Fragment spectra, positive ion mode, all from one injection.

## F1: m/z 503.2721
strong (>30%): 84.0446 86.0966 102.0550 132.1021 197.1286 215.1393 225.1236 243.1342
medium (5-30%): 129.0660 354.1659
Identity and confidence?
Tentatively CC(C)CC(N)C(=O)NC(CCC(=O)O)C(=O)NC(CCC(=O)O)C(=O)NC(CC(C)C)C(=O)O or a related isomer (C22H38N4O9, [M+H]+). Class: Polypeptides. Confidence 0.52. Elutes at 148 s.
Annotated peaks: 354.1659 C16H24N3O6+ | 243.1342 C11H19N2O4+ | 225.1236 C11H17N2O3+ | 215.1393 C10H19N2O3+ | 197.1286 C10H17N2O2+ | 132.1021 C6H14NO2+ | 129.0660 C5H9N2O2+ | 102.0550 C4H8NO2+ | 86.0966 C5H12N+ | 84.0446 C4H6NO+
Chance of each structure for C22H38N4O9 [M+H]+: CC(C)CC(N)C(=O)NC(CCC(=O)O)C(=O)NC(CCC(=O)O)C(=O)NC(CC(C)C)C(=O)O (34%) | none of these (66%)

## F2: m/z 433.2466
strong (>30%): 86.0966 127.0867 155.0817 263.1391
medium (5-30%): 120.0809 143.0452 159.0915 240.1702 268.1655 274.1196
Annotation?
Ion C22H33N4O5+, likely [M+H]+ of C22H32N4O5; structure open. This scan alone may not settle the call. Confidence 0.86. Elutes at 160 s.
Annotated peaks: 274.1196 C14H16N3O3+ | 268.1655 C13H22N3O3+ | 263.1391 C14H19N2O3+ | 240.1702 C12H22N3O2+ | 159.0915 C10H11N2+ | 155.0817 C7H11N2O2+ | 143.0452 C5H7N2O3+ | 127.0867 C6H11N2O+ | 120.0809 C8H10N+ | 86.0966 C5H12N+

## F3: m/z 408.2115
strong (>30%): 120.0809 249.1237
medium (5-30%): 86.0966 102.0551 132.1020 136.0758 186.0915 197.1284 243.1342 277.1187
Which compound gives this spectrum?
Ion C20H30N3O6+, likely [M+H]+ of C20H29N3O6; structure open. Confidence 1.00. Elutes at 158 s.
Annotated peaks: 277.1187 C14H17N2O4+ | 249.1237 C13H17N2O3+ | 243.1342 C11H19N2O4+ | 197.1284 C10H17N2O2+ | 186.0915 C12H12NO+ | 136.0758 C8H10NO+ | 132.1020 C6H14NO2+ | 120.0809 C8H10N+ | 102.0551 C4H8NO2+ | 86.0966 C5H12N+
Chance of each structure for C20H29N3O6 [M+H]+: Phe-Glu-Leu, CC(C)CC(NC(=O)C(CCC(=O)O)NC(=O)C(N)Cc1ccccc1)C(=O)O (30%) | Phe-Glu-Ile, CCC(C)C(NC(=O)C(CCC(=O)O)NC(=O)C(N)Cc1ccccc1)C(=O)O (14%) | none of these (56%)

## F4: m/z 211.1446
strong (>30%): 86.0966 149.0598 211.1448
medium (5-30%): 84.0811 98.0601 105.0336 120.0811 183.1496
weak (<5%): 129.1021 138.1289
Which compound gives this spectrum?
Tentatively Cyclo(proline-leucine), CC(C)CC1NC(=O)C2CCCN2C1=O or a related isomer (C11H18N2O2, [M+H]+). Confidence 0.60. Elutes at 135 s.
Annotated peaks: 211.1448 precursor | 183.1496 C10H19N2O+ | 129.1021 C6H13N2O+ | 120.0811 C8H10N+ | 105.0336 C7H5O+ | 98.0601 C5H8NO+ | 86.0966 C5H12N+ | 84.0811 C5H10N+
Chance of each structure for C11H18N2O2 [M+H]+: Cyclo(proline-leucine), CC(C)CC1NC(=O)C2CCCN2C1=O (60%) | none of these (40%)

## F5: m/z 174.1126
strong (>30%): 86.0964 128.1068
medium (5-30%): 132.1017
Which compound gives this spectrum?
Tentatively N-acetyl-l-leucine, CC(=O)NC(CC(C)C)C(=O)O or a related isomer (C8H15NO3, [M+H]+). Class: Carboxylic acids and derivatives. Confidence 0.63. Elutes at 115 s.
Annotated peaks: 132.1017 C6H14NO2+ | 128.1068 C7H14NO+ | 86.0964 C5H12N+
Chance of each structure for C8H15NO3 [M+H]+: N-acetyl-l-leucine, CC(=O)NC(CC(C)C)C(=O)O (63%) | N-Acetyl-allo-isoleucine, CCC(C)C(NC(C)=O)C(=O)O (6%) | N-acetyl-d-norleucine, CCCCC(NC(C)=O)C(=O)O (6%) | none of these (25%)

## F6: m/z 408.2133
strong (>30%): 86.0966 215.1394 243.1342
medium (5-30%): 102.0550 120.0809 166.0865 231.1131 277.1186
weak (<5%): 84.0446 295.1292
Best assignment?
Tentatively Ile-Glu-Phe, CCC(C)C(N)C(=O)NC(CCC(=O)O)C(=O)NC(Cc1ccccc1)C(=O)O or a related isomer (C20H29N3O6, [M+H]+). Confidence 0.53. Elutes at 147 s.
Annotated peaks: 277.1186 C14H17N2O4+ | 243.1342 C11H19N2O4+ | 231.1131 C13H15N2O2+ | 215.1394 C10H19N2O3+ | 166.0865 C9H12NO2+ | 120.0809 C8H10N+ | 102.0550 C4H8NO2+ | 86.0966 C5H12N+ | 84.0446 C4H6NO+
Chance of each structure for C20H29N3O6 [M+H]+: Ile-Glu-Phe, CCC(C)C(N)C(=O)NC(CCC(=O)O)C(=O)NC(Cc1ccccc1)C(=O)O (34%) | Leu-Glu-Phe, CC(C)CC(N)C(=O)NC(CCC(=O)O)C(=O)NC(Cc1ccccc1)C(=O)O (9%) | Glu-Ile-Phe, CCC(C)C(NC(=O)C(N)CCC(=O)O)C(=O)NC(Cc1ccccc1)C(=O)O (4%) | none of these (53%)

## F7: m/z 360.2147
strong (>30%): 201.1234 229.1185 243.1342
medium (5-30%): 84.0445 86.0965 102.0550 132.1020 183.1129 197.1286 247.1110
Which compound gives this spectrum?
Tentatively Leu-Glu-Val, CC(C)CC(N)C(=O)NC(CCC(=O)O)C(=O)NC(C(=O)O)C(C)C or a related isomer (C16H29N3O6, [M+H]+). Confidence 0.50. Elutes at 121 s.
Annotated peaks: 243.1342 C11H19N2O4+ | 229.1185 C10H17N2O4+ | 201.1234 C9H17N2O3+ | 197.1286 C10H17N2O2+ | 183.1129 C9H15N2O2+ | 132.1020 C6H14NO2+ | 102.0550 C4H8NO2+ | 86.0965 C5H12N+ | 84.0445 C4H6NO+

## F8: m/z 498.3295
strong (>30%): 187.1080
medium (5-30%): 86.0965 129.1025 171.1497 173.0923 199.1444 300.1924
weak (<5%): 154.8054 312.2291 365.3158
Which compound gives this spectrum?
Fragments with one fitting formula: 173.0923 C7H13N2O3+, 171.1497 C9H19N2O+, 129.1025 C6H13N2O+, 86.0965 C5H12N+. Candidate ion formulas, none certain: C24H44N5O6+ 0.17. Elutes at 132 s.

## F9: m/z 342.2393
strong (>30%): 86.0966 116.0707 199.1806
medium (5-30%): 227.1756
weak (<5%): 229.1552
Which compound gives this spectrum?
Tentatively Ile-Ile-Pro, CCC(C)C(N)C(=O)NC(C(=O)N1CCCC1C(=O)O)C(C)CC or a related isomer (C17H31N3O4, [M+H]+). Confidence 0.53. Elutes at 123 s.
Annotated peaks: 229.1552 C11H21N2O3+ | 227.1756 C12H23N2O2+ | 199.1806 C11H23N2O+ | 116.0707 C5H10NO2+ | 86.0966 C5H12N+
Chance of each structure for C17H31N3O4 [M+H]+: Ile-Ile-Pro, CCC(C)C(N)C(=O)NC(C(=O)N1CCCC1C(=O)O)C(C)CC (25%) | Ile-Leu-Pro, CCC(C)C(N)C(=O)NC(CC(C)C)C(=O)N1CCCC1C(=O)O (8%) | Leu-Ile-Pro, CCC(C)C(NC(=O)C(N)CC(C)C)C(=O)N1CCCC1C(=O)O (5%) | Leu-Leu-Pro, CC(C)CC(N)C(=O)NC(CC(C)C)C(=O)N1CCCC1C(=O)O (5%) | none of these (57%)

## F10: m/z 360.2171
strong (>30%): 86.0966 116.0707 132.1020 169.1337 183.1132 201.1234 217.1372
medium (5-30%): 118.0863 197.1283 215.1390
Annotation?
Ion formula probably C21H30NO4+. The call may need more than this one scan. Confidence 0.57. Elutes at 112 s.
Annotated peaks: 132.1020 C6H14NO2+ | 118.0863 C5H12NO2+ | 116.0707 C5H10NO2+ | 86.0966 C5H12N+

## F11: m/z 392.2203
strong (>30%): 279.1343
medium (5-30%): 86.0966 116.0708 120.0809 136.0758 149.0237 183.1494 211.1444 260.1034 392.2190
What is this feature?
Ion C20H30N3O5+, likely [M+H]+ of C20H29N3O5; structure open. Confidence 0.73. Elutes at 125 s.
Annotated peaks: 392.2190 precursor | 279.1343 C14H19N2O4+ | 260.1034 C13H14N3O3+ | 211.1444 C11H19N2O2+ | 183.1494 C10H19N2O+ | 149.0237 C8H5O3+ | 136.0758 C8H10NO+ | 120.0809 C8H10N+ | 116.0708 C5H10NO2+ | 86.0966 C5H12N+

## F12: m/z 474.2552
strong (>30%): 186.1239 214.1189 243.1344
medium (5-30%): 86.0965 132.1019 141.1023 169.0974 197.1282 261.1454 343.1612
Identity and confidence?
Fragments with one fitting formula: 169.0974 C8H13N2O2+, 141.1023 C7H13N2O+, 132.1019 C6H14NO2+, 86.0965 C5H12N+. Elutes at 128 s.

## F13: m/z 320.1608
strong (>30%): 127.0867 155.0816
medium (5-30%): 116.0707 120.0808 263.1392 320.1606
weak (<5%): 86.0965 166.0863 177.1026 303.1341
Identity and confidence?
Likely Gly-Pro-Phe, NCC(=O)N1CCCC1C(=O)NC(Cc1ccccc1)C(=O)O or a close isomer (C16H21N3O4, [M+H]+). Class: Polypeptides. Confidence 0.74. Elutes at 116 s.
Annotated peaks: 320.1606 precursor | 263.1392 C14H19N2O3+ | 177.1026 C10H13N2O+ | 155.0816 C7H11N2O2+ | 127.0867 C6H11N2O+ | 120.0808 C8H10N+ | 116.0707 C5H10NO2+
Chance of each structure for C16H21N3O4 [M+H]+: Gly-Pro-Phe, NCC(=O)N1CCCC1C(=O)NC(Cc1ccccc1)C(=O)O (74%) | none of these (26%)

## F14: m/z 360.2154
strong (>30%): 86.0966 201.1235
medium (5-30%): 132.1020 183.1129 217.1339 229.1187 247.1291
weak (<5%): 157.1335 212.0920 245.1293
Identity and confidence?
Tentatively Leu-Asp-Ile, CCC(C)C(NC(=O)C(CC(=O)O)NC(=O)C(N)CC(C)C)C(=O)O or a related isomer (C16H29N3O6, [M+H]+). Confidence 0.51. Elutes at 134 s.
Annotated peaks: 247.1291 C10H19N2O5+ | 229.1187 C10H17N2O4+ | 217.1339 C13H17N2O+ | 201.1235 C9H17N2O3+ | 183.1129 C9H15N2O2+ | 132.1020 C6H14NO2+ | 86.0966 C5H12N+
Chance of each structure for C16H29N3O6 [M+H]+: Ile-Asp-Ile, CCC(C)C(N)C(=O)NC(CC(=O)O)C(=O)NC(C(=O)O)C(C)CC (13%) | Leu-Asp-Ile, CCC(C)C(NC(=O)C(CC(=O)O)NC(=O)C(N)CC(C)C)C(=O)O (8%) | Ile-Asp-Leu, CCC(C)C(N)C(=O)NC(CC(=O)O)C(=O)NC(CC(C)C)C(=O)O (6%) | Leu-Asp-Leu, CC(C)CC(N)C(=O)NC(CC(=O)O)C(=O)NC(CC(C)C)C(=O)O (6%) | none of these (67%)

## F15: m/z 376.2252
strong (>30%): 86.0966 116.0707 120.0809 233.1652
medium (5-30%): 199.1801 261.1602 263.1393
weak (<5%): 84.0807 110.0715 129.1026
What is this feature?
Tentatively Leu-Phe-Pro, CC(C)CC(N)C(=O)NC(Cc1ccccc1)C(=O)N1CCCC1C(=O)O or a related isomer (C20H29N3O4, [M+H]+). Class: Carboxylic acids and derivatives. Confidence 0.52. Elutes at 146 s.
Annotated peaks: 263.1393 C14H19N2O3+ | 261.1602 C15H21N2O2+ | 233.1652 C14H21N2O+ | 199.1801 C11H23N2O+ | 120.0809 C8H10N+ | 116.0707 C5H10NO2+ | 86.0966 C5H12N+
Chance of each structure for C20H29N3O4 [M+H]+: Leu-Phe-Pro, CC(C)CC(N)C(=O)NC(Cc1ccccc1)C(=O)N1CCCC1C(=O)O (25%) | Ile-Phe-Pro, CCC(C)C(N)C(=O)NC(Cc1ccccc1)C(=O)N1CCCC1C(=O)O (9%) | Phe-Leu-Pro, CC(C)CC(NC(=O)C(N)Cc1ccccc1)C(=O)N1CCCC1C(=O)O (4%) | Phe-Ile-Pro, CCC(C)C(NC(=O)C(N)Cc1ccccc1)C(=O)N1CCCC1C(=O)O (4%) | none of these (58%)

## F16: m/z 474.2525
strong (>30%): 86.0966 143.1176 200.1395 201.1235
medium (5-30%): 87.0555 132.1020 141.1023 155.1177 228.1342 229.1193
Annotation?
Fragments with one fitting formula: 141.1023 C7H13N2O+, 132.1020 C6H14NO2+, 87.0555 C3H7N2O+, 86.0966 C5H12N+. Elutes at 139 s.

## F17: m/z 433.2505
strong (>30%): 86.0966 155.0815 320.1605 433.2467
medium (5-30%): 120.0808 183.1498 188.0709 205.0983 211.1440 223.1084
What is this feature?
Fragments with one fitting formula: 155.0815 C7H11N2O2+, 120.0808 C8H10N+, 86.0966 C5H12N+. Elutes at 153 s.

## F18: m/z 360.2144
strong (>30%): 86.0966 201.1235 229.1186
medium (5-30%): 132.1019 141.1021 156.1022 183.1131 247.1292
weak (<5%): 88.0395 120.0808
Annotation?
Tentatively Leu-Asp-Ile, CCC(C)C(NC(=O)C(CC(=O)O)NC(=O)C(N)CC(C)C)C(=O)O or a related isomer (C16H29N3O6, [M+H]+). Confidence 0.51. Elutes at 140 s.
Annotated peaks: 247.1292 C10H19N2O5+ | 229.1186 C10H17N2O4+ | 201.1235 C9H17N2O3+ | 183.1131 C9H15N2O2+ | 156.1022 C8H14NO2+ | 141.1021 C7H13N2O+ | 132.1019 C6H14NO2+ | 86.0966 C5H12N+
Chance of each structure for C16H29N3O6 [M+H]+: Ile-Asp-Ile, CCC(C)C(N)C(=O)NC(CC(=O)O)C(=O)NC(C(=O)O)C(C)CC (13%) | Leu-Asp-Ile, CCC(C)C(NC(=O)C(CC(=O)O)NC(=O)C(N)CC(C)C)C(=O)O (8%) | Ile-Asp-Leu, CCC(C)C(N)C(=O)NC(CC(=O)O)C(=O)NC(CC(C)C)C(=O)O (6%) | Leu-Asp-Leu, CC(C)CC(N)C(=O)NC(CC(=O)O)C(=O)NC(CC(C)C)C(=O)O (6%) | none of these (67%)

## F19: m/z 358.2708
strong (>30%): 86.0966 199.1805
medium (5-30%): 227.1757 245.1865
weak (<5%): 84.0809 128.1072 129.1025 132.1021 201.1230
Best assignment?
Ion C18H36N3O4+, likely [M+H]+ of C18H35N3O4; structure open. Confidence 0.99. Elutes at 161 s.
Annotated peaks: 245.1865 C12H25N2O3+ | 227.1757 C12H23N2O2+ | 199.1805 C11H23N2O+ | 86.0966 C5H12N+
Chance of each structure for C18H35N3O4 [M+H]+: Leu-leu-leu, CC(C)CC(N)C(=O)NC(CC(C)C)C(=O)NC(CC(C)C)C(=O)O (15%) | Ile-Ile-Ile, CCC(C)C(N)C(=O)NC(C(=O)NC(C(=O)O)C(C)CC)C(C)CC (4%) | none of these (81%)

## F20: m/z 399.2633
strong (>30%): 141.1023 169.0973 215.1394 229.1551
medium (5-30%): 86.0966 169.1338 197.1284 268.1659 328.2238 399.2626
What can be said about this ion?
Fragments with one fitting formula: 169.1338 C9H17N2O+, 169.0973 C8H13N2O2+, 141.1023 C7H13N2O+, 86.0966 C5H12N+. Candidate ion formulas, none certain: C24H35N2O3+ 0.17. Elutes at 125 s.

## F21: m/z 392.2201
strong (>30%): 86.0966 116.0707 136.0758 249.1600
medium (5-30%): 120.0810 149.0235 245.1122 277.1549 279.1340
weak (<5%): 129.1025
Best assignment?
Ion C20H30N3O5+, likely [M+H]+ of C20H29N3O5; structure open. Confidence 0.97. Elutes at 111 s.
Annotated peaks: 279.1340 C14H19N2O4+ | 277.1549 C15H21N2O3+ | 249.1600 C14H21N2O2+ | 149.0235 C8H5O3+ | 136.0758 C8H10NO+ | 120.0810 C8H10N+ | 116.0707 C5H10NO2+ | 86.0966 C5H12N+
Chance of each structure for C20H29N3O5 [M+H]+: Leu-Tyr-Pro, CC(C)CC(N)C(=O)NC(Cc1ccc(O)cc1)C(=O)N1CCCC1C(=O)O (20%) | Ile-Tyr-Pro, CCC(C)C(N)C(=O)NC(Cc1ccc(O)cc1)C(=O)N1CCCC1C(=O)O (11%) | none of these (69%)

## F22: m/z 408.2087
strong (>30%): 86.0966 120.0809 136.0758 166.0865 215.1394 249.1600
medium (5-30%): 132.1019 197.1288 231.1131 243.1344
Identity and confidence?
Fragments with one fitting formula: 136.0758 C8H10NO+, 132.1019 C6H14NO2+, 120.0809 C8H10N+, 86.0966 C5H12N+. Elutes at 152 s.

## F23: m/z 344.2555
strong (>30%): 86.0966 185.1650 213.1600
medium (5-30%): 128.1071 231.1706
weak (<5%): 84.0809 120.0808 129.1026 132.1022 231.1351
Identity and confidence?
Tentatively Val-Leu-Ile, CCC(C)C(NC(=O)C(CC(C)C)NC(=O)C(N)C(C)C)C(=O)O or a related isomer (C17H33N3O4, [M+H]+). Confidence 0.51. Elutes at 150 s.
Annotated peaks: 231.1706 C11H23N2O3+ | 213.1600 C11H21N2O2+ | 185.1650 C10H21N2O+ | 132.1022 C6H14NO2+ | 128.1071 C7H14NO+ | 86.0966 C5H12N+

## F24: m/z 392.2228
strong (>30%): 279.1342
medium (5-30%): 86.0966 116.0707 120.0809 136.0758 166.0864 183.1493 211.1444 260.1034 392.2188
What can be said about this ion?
Fragments with one fitting formula: 136.0758 C8H10NO+, 120.0809 C8H10N+, 116.0707 C5H10NO2+, 86.0966 C5H12N+. Elutes at 123 s.

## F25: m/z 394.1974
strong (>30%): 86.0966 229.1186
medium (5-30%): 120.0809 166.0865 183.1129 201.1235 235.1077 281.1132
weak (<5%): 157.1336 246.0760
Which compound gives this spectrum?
Ion C19H28N3O6+, likely [M+H]+ of C19H27N3O6; structure open. Confidence 1.00. Elutes at 144 s.
Annotated peaks: 281.1132 C13H17N2O5+ | 246.0760 C13H12NO4+ | 235.1077 C12H15N2O3+ | 229.1186 C10H17N2O4+ | 201.1235 C9H17N2O3+ | 183.1129 C9H15N2O2+ | 166.0865 C9H12NO2+ | 157.1336 C8H17N2O+ | 120.0809 C8H10N+ | 86.0966 C5H12N+
Chance of each structure for C19H27N3O6 [M+H]+: Ile-Asp-Phe, CCC(C)C(N)C(=O)NC(CC(=O)O)C(=O)NC(Cc1ccccc1)C(=O)O (30%) | Leu-Asp-Phe, CC(C)CC(N)C(=O)NC(CC(=O)O)C(=O)NC(Cc1ccccc1)C(=O)O (12%) | none of these (58%)

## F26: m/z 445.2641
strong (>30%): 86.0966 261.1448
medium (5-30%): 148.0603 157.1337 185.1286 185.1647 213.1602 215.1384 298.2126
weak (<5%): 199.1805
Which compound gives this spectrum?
Ion C20H37N4O7+, likely [M+H]+ of C20H36N4O7; structure open. This scan alone may not settle the call. Confidence 0.93. Elutes at 119 s.
Annotated peaks: 298.2126 C15H28N3O3+ | 261.1448 C11H21N2O5+ | 215.1384 C10H19N2O3+ | 213.1602 C11H21N2O2+ | 185.1647 C10H21N2O+ | 185.1286 C9H17N2O2+ | 157.1337 C8H17N2O+ | 148.0603 C5H10NO4+ | 86.0966 C5H12N+

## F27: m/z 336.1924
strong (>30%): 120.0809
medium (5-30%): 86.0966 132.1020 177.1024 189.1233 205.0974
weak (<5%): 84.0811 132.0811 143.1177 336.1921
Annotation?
Ion C17H26N3O4+, likely [M+H]+ of C17H25N3O4; structure open. Confidence 0.99. Elutes at 153 s.
Annotated peaks: 336.1921 precursor | 205.0974 C11H13N2O2+ | 189.1233 C8H17N2O3+ | 177.1024 C10H13N2O+ | 143.1177 C7H15N2O+ | 132.1020 C6H14NO2+ | 120.0809 C8H10N+ | 86.0966 C5H12N+
Chance of each structure for C17H25N3O4 [M+H]+: Gly-Phe-Leu, CC(C)CC(NC(=O)C(Cc1ccccc1)NC(=O)CN)C(=O)O (20%) | Gly-Phe-Ile, CCC(C)C(NC(=O)C(Cc1ccccc1)NC(=O)CN)C(=O)O (6%) | Phe-Gly-Leu, CC(C)CC(NC(=O)CNC(=O)C(N)Cc1ccccc1)C(=O)O (3%) | none of these (71%)

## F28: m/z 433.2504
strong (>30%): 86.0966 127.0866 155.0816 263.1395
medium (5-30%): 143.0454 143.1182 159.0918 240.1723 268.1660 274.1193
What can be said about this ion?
Fragments with one fitting formula: 159.0918 C10H11N2+, 155.0816 C7H11N2O2+, 143.1182 C7H15N2O+, 143.0454 C5H7N2O3+, 127.0866 C6H11N2O+, 86.0966 C5H12N+. Elutes at 160 s.

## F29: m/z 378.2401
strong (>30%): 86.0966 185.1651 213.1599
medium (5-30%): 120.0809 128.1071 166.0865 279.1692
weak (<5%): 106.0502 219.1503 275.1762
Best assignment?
Tentatively Ile-Val-Phe, CCC(C)C(N)C(=O)NC(C(=O)NC(Cc1ccccc1)C(=O)O)C(C)C or a related isomer (C20H31N3O4, [M+H]+). Class: Polypeptides. Confidence 0.52. Elutes at 161 s.
Annotated peaks: 213.1599 C11H21N2O2+ | 185.1651 C10H21N2O+ | 166.0865 C9H12NO2+ | 128.1071 C7H14NO+ | 120.0809 C8H10N+ | 86.0966 C5H12N+
Chance of each structure for C20H31N3O4 [M+H]+: Ile-Val-Phe, CCC(C)C(N)C(=O)NC(C(=O)NC(Cc1ccccc1)C(=O)O)C(C)C (13%) | Leu-Val-Phe, CC(C)CC(N)C(=O)NC(C(=O)NC(Cc1ccccc1)C(=O)O)C(C)C (10%) | Val-Leu-Phe, CC(C)CC(NC(=O)C(N)C(C)C)C(=O)NC(Cc1ccccc1)C(=O)O (7%) | Val-Ile-Phe, CCC(C)C(NC(=O)C(N)C(C)C)C(=O)NC(Cc1ccccc1)C(=O)O (6%) | none of these (64%)

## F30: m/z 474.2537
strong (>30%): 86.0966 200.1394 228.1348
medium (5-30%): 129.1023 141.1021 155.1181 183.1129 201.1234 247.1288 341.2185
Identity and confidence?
Fragments with one fitting formula: 155.1181 C8H15N2O+, 141.1021 C7H13N2O+, 129.1023 C6H13N2O+, 86.0966 C5H12N+. Elutes at 121 s.

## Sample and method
Organism or sample type: Bacillus subtilis
Instrument: Q Exactive
Dataset: Bacillus-Fungus interaction IV
MassIVE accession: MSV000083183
